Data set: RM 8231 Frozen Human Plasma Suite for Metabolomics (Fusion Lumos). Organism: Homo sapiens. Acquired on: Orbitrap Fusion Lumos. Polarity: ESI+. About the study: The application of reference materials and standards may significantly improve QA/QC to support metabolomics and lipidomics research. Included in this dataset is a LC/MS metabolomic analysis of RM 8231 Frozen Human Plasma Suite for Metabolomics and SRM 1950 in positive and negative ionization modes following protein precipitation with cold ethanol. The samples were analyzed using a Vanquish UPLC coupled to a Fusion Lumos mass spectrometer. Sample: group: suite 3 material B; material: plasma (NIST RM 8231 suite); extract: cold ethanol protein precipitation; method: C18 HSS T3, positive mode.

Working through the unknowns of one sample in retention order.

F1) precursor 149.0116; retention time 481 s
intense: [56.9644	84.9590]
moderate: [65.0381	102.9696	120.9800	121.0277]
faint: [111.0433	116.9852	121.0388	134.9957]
Reads as calcium adduct ion (CaC3H9O4+). This scan alone may not settle the call. Estimated probability 0.94.

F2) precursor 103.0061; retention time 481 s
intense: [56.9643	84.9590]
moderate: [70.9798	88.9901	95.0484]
Likely inorganic or metal-containing ion. Estimated probability 0.80.

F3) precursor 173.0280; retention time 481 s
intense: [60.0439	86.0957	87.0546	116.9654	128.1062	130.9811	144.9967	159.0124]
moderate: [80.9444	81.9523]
Likely inorganic or metal-containing ion. This scan alone may not settle the call. Estimated probability 0.78.
